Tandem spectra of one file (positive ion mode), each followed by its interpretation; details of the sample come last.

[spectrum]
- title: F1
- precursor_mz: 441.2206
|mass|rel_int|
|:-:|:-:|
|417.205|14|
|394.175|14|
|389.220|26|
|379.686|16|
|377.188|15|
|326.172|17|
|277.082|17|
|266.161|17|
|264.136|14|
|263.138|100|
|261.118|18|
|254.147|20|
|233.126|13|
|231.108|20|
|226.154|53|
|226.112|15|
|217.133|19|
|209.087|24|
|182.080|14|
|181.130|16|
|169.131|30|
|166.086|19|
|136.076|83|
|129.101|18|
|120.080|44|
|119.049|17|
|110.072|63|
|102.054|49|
Small ions: 120.080 C8H10N+, 102.054 C4H8NO2+. Possible markers: 120.080 (phenylalanine immonium). RT = 225 s

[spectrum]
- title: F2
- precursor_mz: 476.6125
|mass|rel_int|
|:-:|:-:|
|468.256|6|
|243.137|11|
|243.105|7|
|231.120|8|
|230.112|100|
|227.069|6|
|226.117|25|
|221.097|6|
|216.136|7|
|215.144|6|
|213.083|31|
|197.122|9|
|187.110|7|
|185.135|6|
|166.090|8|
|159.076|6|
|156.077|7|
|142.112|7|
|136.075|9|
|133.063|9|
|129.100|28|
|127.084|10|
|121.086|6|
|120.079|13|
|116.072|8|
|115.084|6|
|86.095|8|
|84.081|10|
Small ions: 86.095 C5H12N+, 84.081 C5H10N+. RT = 220 s

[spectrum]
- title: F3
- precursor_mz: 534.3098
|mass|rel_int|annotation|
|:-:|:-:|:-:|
|398.248|8||
|369.253|8|C16H37N2O7+ (loss of C7H7N3O2)|
|316.184|12|C14H26N3O5+|
|302.168|22|C13H24N3O5+|
|293.070|8||
|284.159|40|C13H22N3O4+|
|258.146|10|C16H20NO2+|
|257.108|8|C6H17N4O7+|
|255.137|9|C17H19O2+|
|234.150|9||
|231.106|8|C8H15N4O4+|
|215.136|38|C10H19N2O3+|
|202.122|10|C13H16NO+|
|201.124|63||
|199.070|16|C8H11N2O4+|
|197.125|15||
|187.144|80|C9H19N2O2+|
|174.132|15|C6H16N5O+|
|173.126|100||
|169.132|10|C9H17N2O+|
|168.061|7||
|157.092|9||
|143.119|8||
|136.076|9|C8H10NO+|
|129.100|14|C6H13N2O+|
|120.081|8|C8H10N+|
|110.074|10||
|102.051|10||
Best ion formula, uncertain: C23H44N5O9+. (p = 0.70). RT = 200 s

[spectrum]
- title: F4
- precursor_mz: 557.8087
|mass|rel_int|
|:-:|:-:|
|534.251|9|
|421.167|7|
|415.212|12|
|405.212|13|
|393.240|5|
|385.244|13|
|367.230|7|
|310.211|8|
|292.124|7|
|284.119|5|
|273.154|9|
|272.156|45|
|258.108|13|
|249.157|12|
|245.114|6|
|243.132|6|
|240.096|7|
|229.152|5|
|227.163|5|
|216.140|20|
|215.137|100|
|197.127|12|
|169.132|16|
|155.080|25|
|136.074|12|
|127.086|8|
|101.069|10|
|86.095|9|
Small ions: 101.069 C4H9N2O+, 86.095 C5H12N+. RT = 236 s

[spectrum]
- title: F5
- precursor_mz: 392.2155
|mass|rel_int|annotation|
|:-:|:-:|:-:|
|373.202|6||
|372.231|4||
|276.153|8|C11H22N3O5+ (loss of C9H8)|
|258.142|23|C11H20N3O4+ (loss of C9H10O)|
|249.155|7||
|246.112|6||
|235.117|4||
|227.105|5|C15H15O2+ (loss of C5H15N3O3)|
|217.133|4|C13H17N2O+ (loss of C7H13NO4)|
|204.136|6|C13H18NO+ (loss of C7H12N2O4)|
|199.104|12||
|185.163|7|C10H21N2O+|
|169.137|5||
|157.074|4|C10H9N2+|
|137.078|9||
|136.074|100|C8H10NO+|
|130.087|10||
|130.052|6||
|129.101|20|C6H13N2O+|
|120.079|7|C8H10N+|
|116.071|16|C5H10NO2+|
|110.070|5|C5H8N3+|
|86.095|8|C5H12N+|
C20H30N3O5+; most likely C20H29N3O5 as [M+H]+. No structure assigned. A better scan would help confirm this. (p = 0.81). RT = 183 s.
Ranked candidates for C20H29N3O5 [M+H]+: 0.06 Tyr-Ile-Pro, CCC(C)C(NC(=O)C(N)Cc1ccc(O)cc1)C(=O)N1CCCC1C(=O)O; 0.04 Leu-Tyr-Pro, CC(C)CC(N)C(=O)NC(Cc1ccc(O)cc1)C(=O)N1CCCC1C(=O)O; 0.04 Tyr-Leu-Pro, CC(C)CC(NC(=O)C(N)Cc1ccc(O)cc1)C(=O)N1CCCC1C(=O)O; 0.03 Ile-Tyr-Pro, CCC(C)C(N)C(=O)NC(Cc1ccc(O)cc1)C(=O)N1CCCC1C(=O)O; 0.83 none of these

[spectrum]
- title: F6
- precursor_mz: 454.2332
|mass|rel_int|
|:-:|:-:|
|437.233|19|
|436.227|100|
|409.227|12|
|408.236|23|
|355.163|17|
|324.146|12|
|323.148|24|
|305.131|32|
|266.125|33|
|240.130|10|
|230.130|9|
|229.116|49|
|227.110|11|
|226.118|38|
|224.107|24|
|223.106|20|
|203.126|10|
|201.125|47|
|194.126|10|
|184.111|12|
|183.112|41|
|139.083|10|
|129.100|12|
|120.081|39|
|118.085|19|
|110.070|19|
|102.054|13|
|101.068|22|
Small ions: 120.081 C8H10N+, 118.085 C5H12NO2+, 102.054 C4H8NO2+. Possible markers: 120.081 (phenylalanine immonium). RT = 187 s

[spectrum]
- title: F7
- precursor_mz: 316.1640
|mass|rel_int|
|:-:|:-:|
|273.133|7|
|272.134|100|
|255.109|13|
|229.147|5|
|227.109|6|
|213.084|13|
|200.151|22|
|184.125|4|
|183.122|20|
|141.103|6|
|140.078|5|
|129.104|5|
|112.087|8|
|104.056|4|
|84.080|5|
Candidate ion formulas, none certain: C17H22N3O3+ (score 0.46, explains 57%). RT = 187 s

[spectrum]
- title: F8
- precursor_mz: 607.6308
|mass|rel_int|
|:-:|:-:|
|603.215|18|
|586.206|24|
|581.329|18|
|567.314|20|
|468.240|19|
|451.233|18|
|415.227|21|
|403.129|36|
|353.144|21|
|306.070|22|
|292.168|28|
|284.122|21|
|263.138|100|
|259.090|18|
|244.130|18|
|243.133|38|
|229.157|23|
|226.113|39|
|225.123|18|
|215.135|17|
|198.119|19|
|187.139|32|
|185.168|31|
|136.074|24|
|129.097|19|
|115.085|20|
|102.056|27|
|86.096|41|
Small ions: 115.085 C5H11N2O+, 86.096 C5H12N+. Possible markers: 86.096 (leucine or isoleucine immonium). RT = 226 s

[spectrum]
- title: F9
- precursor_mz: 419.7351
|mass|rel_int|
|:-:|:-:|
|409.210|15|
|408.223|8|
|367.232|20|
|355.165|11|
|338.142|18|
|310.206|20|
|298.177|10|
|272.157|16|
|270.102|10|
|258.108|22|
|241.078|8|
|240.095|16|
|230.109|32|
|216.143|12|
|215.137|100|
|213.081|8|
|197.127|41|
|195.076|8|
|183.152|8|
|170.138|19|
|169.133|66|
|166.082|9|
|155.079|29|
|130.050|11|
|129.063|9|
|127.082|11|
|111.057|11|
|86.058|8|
Small ions: 86.058 C4H8NO+. RT = 218 s

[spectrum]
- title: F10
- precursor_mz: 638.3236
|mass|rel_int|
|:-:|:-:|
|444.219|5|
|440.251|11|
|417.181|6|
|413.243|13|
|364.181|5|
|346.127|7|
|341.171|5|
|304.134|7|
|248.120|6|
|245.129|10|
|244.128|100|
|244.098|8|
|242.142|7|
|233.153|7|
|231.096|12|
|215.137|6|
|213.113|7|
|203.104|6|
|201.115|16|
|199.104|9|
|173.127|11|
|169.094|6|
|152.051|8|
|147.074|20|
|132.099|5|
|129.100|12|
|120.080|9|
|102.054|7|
Candidate ion formulas, none certain: C35H48N3O6S+ (score 0.09, explains 100%). Small ions: 147.074 C5H11N2O3+, 120.080 C8H10N+, 102.054 C4H8NO2+. RT = 209 s

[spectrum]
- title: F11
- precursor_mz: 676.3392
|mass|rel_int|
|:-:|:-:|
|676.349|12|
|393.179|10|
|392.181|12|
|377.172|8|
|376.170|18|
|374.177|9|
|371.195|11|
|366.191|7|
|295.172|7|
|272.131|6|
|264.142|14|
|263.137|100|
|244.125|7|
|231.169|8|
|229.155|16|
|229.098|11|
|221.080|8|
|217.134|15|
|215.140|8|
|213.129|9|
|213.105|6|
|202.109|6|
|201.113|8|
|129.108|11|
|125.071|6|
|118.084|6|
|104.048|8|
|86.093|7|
Small ions: 125.071 C6H9N2O+, 118.084 C5H12NO2+. RT = 253 s

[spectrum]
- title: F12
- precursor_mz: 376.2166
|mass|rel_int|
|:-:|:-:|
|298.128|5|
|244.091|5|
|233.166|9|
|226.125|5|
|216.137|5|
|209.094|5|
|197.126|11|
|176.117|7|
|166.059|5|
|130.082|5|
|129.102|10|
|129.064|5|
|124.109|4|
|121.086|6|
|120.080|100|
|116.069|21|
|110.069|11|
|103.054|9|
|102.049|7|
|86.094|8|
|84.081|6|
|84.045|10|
Small ions: 116.069 C5H10NO2+, 84.081 C5H10N+, 84.045 C4H6NO+. RT = 206 s

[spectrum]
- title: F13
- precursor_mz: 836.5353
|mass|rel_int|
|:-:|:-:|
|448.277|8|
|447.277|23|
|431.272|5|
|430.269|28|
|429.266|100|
Best ion formula, uncertain: C48H76NaO10+. The selected precursor is its M+1 isotope peak. (p = 0.68). RT = 309 s

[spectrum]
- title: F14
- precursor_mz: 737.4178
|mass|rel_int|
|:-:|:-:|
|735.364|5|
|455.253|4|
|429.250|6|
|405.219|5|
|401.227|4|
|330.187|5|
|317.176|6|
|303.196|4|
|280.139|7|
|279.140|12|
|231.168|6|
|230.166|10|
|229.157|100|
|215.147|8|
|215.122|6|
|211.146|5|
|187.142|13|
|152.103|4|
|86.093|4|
No annotation. RT = 268 s

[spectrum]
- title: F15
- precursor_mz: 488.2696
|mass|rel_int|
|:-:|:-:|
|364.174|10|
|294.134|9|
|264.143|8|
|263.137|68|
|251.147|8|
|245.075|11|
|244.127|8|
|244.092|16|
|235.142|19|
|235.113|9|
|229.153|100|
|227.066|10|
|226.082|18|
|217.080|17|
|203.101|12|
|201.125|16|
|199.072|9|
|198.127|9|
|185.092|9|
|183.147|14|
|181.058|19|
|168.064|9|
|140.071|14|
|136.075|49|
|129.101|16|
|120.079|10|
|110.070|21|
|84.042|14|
Small ions: 140.071 C7H10NO2+. RT = 209 s

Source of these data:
Source: Mus musculus
Mass spectrometer: maXis
Preparation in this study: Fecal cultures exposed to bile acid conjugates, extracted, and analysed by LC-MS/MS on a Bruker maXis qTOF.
Run details: method: LC-MS maXis; material: fecal culture; treatment: Tyr-conjugated bile acid; dose: 50 uM
Dataset: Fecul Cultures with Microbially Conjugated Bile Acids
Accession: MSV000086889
